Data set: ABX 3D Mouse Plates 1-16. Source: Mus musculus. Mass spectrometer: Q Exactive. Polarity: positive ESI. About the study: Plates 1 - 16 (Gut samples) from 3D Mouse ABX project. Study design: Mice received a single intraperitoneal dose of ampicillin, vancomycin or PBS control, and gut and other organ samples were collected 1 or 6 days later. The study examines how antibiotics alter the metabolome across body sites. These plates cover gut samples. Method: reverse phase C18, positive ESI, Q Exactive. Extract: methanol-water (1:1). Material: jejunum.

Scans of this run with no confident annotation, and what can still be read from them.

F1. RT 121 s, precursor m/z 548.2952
strong (>30%): 70.0656 [C4H8N+] 72.0811 [C4H10N+] 86.0966 [C5H12N+] 201.1236 [C9H17N2O3+]
medium (5-30%): 74.0603 [C3H8NO+] 84.0445 [C4H6NO+] 102.0551 [C4H8NO2+] 110.0715 [C5H8N3+] 129.1024 171.0770 [C7H11N2O3+] 173.1289 [C8H17N2O2+] 183.1133 [C9H15N2O2+] 187.1080 [C8H15N2O3+] 187.1440 [C9H19N2O2+] 189.0879 [C7H13N2O4+] 197.1290 [C10H17N2O2+] 215.1404 217.0820 [C8H13N2O5+] 229.1187 [C10H17N2O4+] 284.1609 [C13H22N3O4+] 312.1550 [C14H22N3O5+] 330.1659 [C14H24N3O6+]
Call: Ion formula probably C23H42N5O10+. A better scan would help confirm this.

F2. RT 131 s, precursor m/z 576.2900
strong (>30%): 86.0966 [C5H12N+] 215.1394 [C10H19N2O3+] 243.1341 [C11H19N2O4+]
medium (5-30%): 70.0655 [C4H8N+] 72.0811 [C4H10N+] 84.0444 [C4H6NO+] 101.0710 [C4H9N2O+] 102.0550 [C4H8NO2+] 120.0811 [C8H10N+] 129.1023 173.1287 [C8H17N2O2+] 183.1130 [C9H15N2O2+] 197.1293 [C10H17N2O2+] 201.1240 [C9H17N2O3+] 203.0668 [C7H11N2O5+] 229.1188 [C10H17N2O4+] 334.1614 [C13H24N3O7+]
weak (<5%): 84.0810 [C5H10N+] 221.0771 [C7H13N2O6+] 300.1551 302.1341 [C12H20N3O6+] 316.1495 [C13H22N3O6+]
Call: Ion formula probably C24H42N5O11+. A better scan would help confirm this.

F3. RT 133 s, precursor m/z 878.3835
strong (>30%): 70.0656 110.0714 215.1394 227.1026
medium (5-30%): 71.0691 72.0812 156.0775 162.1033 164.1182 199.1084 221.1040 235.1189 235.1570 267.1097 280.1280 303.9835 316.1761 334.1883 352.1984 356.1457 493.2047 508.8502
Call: Fragments with one fitting formula: 164.1182 C9H14N3+, 110.0714 C5H8N3+, 72.0812 C4H10N+, 70.0656 C4H8N+.

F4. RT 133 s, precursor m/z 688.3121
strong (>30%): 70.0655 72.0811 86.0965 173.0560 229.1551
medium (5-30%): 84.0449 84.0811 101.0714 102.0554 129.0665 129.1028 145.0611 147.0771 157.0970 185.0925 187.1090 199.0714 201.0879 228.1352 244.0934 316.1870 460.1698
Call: Fragments with one fitting formula: 173.0560 C6H9N2O4+, 147.0771 C5H11N2O3+, 145.0611 C5H9N2O3+, 102.0554 C4H8NO2+, 101.0714 C4H9N2O+, 86.0965 C5H12N+, 84.0811 C5H10N+, 84.0449 C4H6NO+, 72.0811 C4H10N+, 70.0655 C4H8N+.

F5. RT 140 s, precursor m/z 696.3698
strong (>30%): 70.0655 [C4H8N+] 86.0966 [C5H12N+] 110.0714 [C5H8N3+] 156.0771 [C6H10N3O2+]
medium (5-30%): 72.0812 [C4H10N+] 120.0812 [C8H10N+] 129.1022 136.0757 [C8H10NO+] 157.0971 [C7H13N2O2+] 167.0815 [C8H11N2O2+] 185.0924 [C8H13N2O3+] 213.1233 [C10H17N2O3+] 224.1039 [C10H14N3O3+] 237.1351 [C11H17N4O2+] 242.1138 [C10H16N3O4+] 255.1448 293.1246 311.1349 424.2218 696.3709 [precursor]
weak (<5%): 84.0810 [C5H10N+] 155.0821 [C7H11N2O2+]
Call: Ion formula probably C30H50N9O10+.

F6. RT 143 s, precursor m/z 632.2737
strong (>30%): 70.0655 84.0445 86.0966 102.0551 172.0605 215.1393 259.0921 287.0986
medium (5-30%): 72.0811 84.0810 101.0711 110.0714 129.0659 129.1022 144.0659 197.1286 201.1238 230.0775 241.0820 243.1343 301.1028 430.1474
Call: Fragments with one fitting formula: 144.0659 C6H10NO3+, 129.0659 C5H9N2O2+, 110.0714 C5H8N3+, 102.0551 C4H8NO2+, 101.0711 C4H9N2O+, 86.0966 C5H12N+, 84.0810 C5H10N+, 84.0445 C4H6NO+, 72.0811 C4H10N+, 70.0655 C4H8N+.

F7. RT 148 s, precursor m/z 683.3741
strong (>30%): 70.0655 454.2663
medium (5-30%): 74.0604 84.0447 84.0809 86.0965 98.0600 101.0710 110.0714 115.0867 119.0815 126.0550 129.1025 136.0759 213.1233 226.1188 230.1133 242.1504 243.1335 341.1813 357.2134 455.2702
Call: Fragments with one fitting formula: 136.0759 C8H10NO+, 126.0550 C6H8NO2+, 119.0815 C4H11N2O2+, 115.0867 C5H11N2O+, 110.0714 C5H8N3+, 101.0710 C4H9N2O+, 98.0600 C5H8NO+, 86.0965 C5H12N+, 84.0809 C5H10N+, 84.0447 C4H6NO+, 74.0604 C3H8NO+, 70.0655 C4H8N+.

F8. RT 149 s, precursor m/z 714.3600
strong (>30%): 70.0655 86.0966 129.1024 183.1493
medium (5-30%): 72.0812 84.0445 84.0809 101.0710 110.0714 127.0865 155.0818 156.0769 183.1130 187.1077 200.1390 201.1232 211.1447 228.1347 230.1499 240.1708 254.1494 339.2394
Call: Ranked ion formulas (unconfirmed): C37H52N3O11+, score 0.11. Fragments with one fitting formula: 156.0769 C6H10N3O2+, 155.0818 C7H11N2O2+, 127.0865 C6H11N2O+, 110.0714 C5H8N3+, 101.0710 C4H9N2O+, 86.0966 C5H12N+, 84.0809 C5H10N+, 84.0445 C4H6NO+, 72.0812 C4H10N+, 70.0655 C4H8N+.

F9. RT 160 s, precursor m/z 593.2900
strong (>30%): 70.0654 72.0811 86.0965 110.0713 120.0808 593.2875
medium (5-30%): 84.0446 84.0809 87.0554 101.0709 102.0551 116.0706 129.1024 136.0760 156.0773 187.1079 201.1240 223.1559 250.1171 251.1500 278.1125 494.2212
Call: Fragments with one fitting formula: 136.0760 C8H10NO+, 120.0808 C8H10N+, 116.0706 C5H10NO2+, 110.0713 C5H8N3+, 102.0551 C4H8NO2+, 101.0709 C4H9N2O+, 87.0554 C3H7N2O+, 86.0965 C5H12N+, 84.0809 C5H10N+, 84.0446 C4H6NO+, 72.0811 C4H10N+, 70.0654 C4H8N+.

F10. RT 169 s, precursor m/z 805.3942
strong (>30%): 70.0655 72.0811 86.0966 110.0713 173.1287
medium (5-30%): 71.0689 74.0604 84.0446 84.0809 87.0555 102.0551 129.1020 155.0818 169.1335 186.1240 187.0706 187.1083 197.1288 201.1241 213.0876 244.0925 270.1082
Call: Fragments with one fitting formula: 173.1287 C8H17N2O2+, 155.0818 C7H11N2O2+, 110.0713 C5H8N3+, 102.0551 C4H8NO2+, 87.0555 C3H7N2O+, 86.0966 C5H12N+, 84.0809 C5H10N+, 84.0446 C4H6NO+, 74.0604 C3H8NO+, 72.0811 C4H10N+, 70.0655 C4H8N+.

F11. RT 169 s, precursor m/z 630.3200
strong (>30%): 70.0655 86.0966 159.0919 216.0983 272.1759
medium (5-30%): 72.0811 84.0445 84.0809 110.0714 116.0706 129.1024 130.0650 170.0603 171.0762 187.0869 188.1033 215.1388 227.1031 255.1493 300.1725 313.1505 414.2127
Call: Ranked ion formulas (unconfirmed): C24H48N5O14+, score 0.19. Fragments with one fitting formula: 171.0762 C7H11N2O3+, 159.0919 C10H11N2+, 130.0650 C9H8N+, 116.0706 C5H10NO2+, 110.0714 C5H8N3+, 86.0966 C5H12N+, 84.0809 C5H10N+, 84.0445 C4H6NO+, 72.0811 C4H10N+, 70.0655 C4H8N+.

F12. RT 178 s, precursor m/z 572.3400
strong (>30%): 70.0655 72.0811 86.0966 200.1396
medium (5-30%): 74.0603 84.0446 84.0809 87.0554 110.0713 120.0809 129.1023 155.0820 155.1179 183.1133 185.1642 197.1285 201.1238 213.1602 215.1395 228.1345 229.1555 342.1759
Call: Fragments with one fitting formula: 155.1179 C8H15N2O+, 155.0820 C7H11N2O2+, 120.0809 C8H10N+, 110.0713 C5H8N3+, 87.0554 C3H7N2O+, 86.0966 C5H12N+, 84.0809 C5H10N+, 84.0446 C4H6NO+, 74.0603 C3H8NO+, 72.0811 C4H10N+, 70.0655 C4H8N+.

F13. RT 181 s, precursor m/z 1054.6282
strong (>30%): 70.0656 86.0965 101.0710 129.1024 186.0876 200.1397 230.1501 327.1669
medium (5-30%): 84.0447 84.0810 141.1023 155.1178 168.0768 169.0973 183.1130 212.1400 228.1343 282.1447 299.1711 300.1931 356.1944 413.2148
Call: Fragments with one fitting formula: 169.0973 C8H13N2O2+, 168.0768 C7H10N3O2+, 141.1023 C7H13N2O+, 101.0710 C4H9N2O+, 86.0965 C5H12N+, 84.0810 C5H10N+, 84.0447 C4H6NO+, 70.0656 C4H8N+.

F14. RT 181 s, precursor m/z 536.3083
strong (>30%): 70.0655 [C4H8N+] 72.0811 [C4H10N+] 86.0966 [C5H12N+] 120.0809 [C8H10N+]
medium (5-30%): 74.0603 [C3H8NO+] 84.0446 [C4H6NO+] 84.0810 [C5H10N+] 87.0555 [C3H7N2O+] 87.0998 101.0710 [C4H9N2O+] 102.0550 [C4H8NO2+] 110.0714 [C5H8N3+] 116.0707 [C5H10NO2+] 129.1023 130.0501 [C5H8NO3+] 136.0759 [C8H10NO+] 148.0607 [C5H10NO4+] 183.1496 [C10H19N2O+] 197.1285 [C10H17N2O2+] 233.1657 [C14H21N2O+] 261.1598 [C15H21N2O2+] 536.3106 [precursor]
Call: Ion formula probably C26H42N5O7+. A better scan would help confirm this.

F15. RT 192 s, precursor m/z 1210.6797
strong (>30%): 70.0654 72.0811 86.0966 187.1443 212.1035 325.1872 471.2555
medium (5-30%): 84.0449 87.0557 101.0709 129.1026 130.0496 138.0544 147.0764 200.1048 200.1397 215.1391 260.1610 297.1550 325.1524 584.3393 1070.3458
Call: Fragments with one fitting formula: 147.0764 C5H11N2O3+, 130.0496 C5H8NO3+, 101.0709 C4H9N2O+, 87.0557 C3H7N2O+, 86.0966 C5H12N+, 84.0449 C4H6NO+, 72.0811 C4H10N+, 70.0654 C4H8N+.

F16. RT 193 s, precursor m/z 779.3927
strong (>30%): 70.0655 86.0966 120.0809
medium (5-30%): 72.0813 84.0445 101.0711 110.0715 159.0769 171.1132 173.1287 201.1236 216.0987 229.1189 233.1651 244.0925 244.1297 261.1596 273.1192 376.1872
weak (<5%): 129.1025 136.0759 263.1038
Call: Fragments with one fitting formula: 173.1287 C8H17N2O2+, 171.1132 C8H15N2O2+, 159.0769 C6H11N2O3+, 120.0809 C8H10N+, 110.0715 C5H8N3+, 101.0711 C4H9N2O+, 86.0966 C5H12N+, 84.0445 C4H6NO+, 72.0813 C4H10N+, 70.0655 C4H8N+.

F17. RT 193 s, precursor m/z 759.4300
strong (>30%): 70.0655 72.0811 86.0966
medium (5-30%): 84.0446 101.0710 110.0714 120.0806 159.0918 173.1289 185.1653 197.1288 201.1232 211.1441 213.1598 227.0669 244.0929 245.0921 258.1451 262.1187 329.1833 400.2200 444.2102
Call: Fragments with one fitting formula: 173.1289 C8H17N2O2+, 159.0918 C10H11N2+, 120.0806 C8H10N+, 110.0714 C5H8N3+, 101.0710 C4H9N2O+, 86.0966 C5H12N+, 84.0446 C4H6NO+, 72.0811 C4H10N+, 70.0655 C4H8N+.

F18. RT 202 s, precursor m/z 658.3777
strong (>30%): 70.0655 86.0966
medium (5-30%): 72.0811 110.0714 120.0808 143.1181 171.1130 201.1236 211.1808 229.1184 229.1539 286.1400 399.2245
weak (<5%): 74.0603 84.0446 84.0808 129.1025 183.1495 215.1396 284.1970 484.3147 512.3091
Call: Fragments with one fitting formula: 171.1130 C8H15N2O2+, 143.1181 C7H15N2O+, 120.0808 C8H10N+, 110.0714 C5H8N3+, 86.0966 C5H12N+, 72.0811 C4H10N+, 70.0655 C4H8N+.

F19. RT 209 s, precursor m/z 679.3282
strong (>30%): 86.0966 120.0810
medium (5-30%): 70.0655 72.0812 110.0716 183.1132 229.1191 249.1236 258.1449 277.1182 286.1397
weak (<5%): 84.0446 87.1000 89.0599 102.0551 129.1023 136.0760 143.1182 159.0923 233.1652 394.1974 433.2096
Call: Fragments with one fitting formula: 120.0810 C8H10N+, 110.0716 C5H8N3+, 86.0966 C5H12N+, 72.0812 C4H10N+, 70.0655 C4H8N+.

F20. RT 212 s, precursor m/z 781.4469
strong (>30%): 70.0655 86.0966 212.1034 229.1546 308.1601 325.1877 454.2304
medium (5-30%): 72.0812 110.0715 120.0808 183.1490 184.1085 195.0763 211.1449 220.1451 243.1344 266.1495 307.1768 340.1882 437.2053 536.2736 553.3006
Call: Fragments with one fitting formula: 120.0808 C8H10N+, 110.0715 C5H8N3+, 86.0966 C5H12N+, 72.0812 C4H10N+, 70.0655 C4H8N+.

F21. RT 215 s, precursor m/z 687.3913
strong (>30%): 70.0655 [C4H8N+] 72.0812 [C4H10N+] 86.0966 [C5H12N+]
medium (5-30%): 104.0527 120.0809 [C8H10N+] 146.0603 [C9H8NO+] 162.0551 [C9H8NO2+] 173.0924 [C7H13N2O3+] 174.0554 [C10H8NO2+] 183.1494 [C10H19N2O+] 199.1812 [C11H23N2O+] 201.0871 [C8H13N2O4+] 201.1232 [C9H17N2O3+] 215.1400 [C10H19N2O3+] 229.1185 [C10H17N2O4+] 229.1552 [C11H21N2O3+] 243.1344 246.0908 [C17H12NO+] 314.1716 [C14H24N3O5+] 328.1884 359.1747 [C23H23N2O2+]
weak (<5%): 159.0924 [C10H11N2+]
Call: Ion formula C31H55N6O11+; adduct and structure open. A better scan would help confirm this.

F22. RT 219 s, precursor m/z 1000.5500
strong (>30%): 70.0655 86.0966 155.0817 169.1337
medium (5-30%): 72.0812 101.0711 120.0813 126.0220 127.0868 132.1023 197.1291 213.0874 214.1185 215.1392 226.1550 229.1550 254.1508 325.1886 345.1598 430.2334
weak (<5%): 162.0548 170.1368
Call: Fragments with one fitting formula: 169.1337 C9H17N2O+, 155.0817 C7H11N2O2+, 132.1023 C6H14NO2+, 127.0868 C6H11N2O+, 120.0813 C8H10N+, 101.0711 C4H9N2O+, 86.0966 C5H12N+, 72.0812 C4H10N+, 70.0655 C4H8N+.
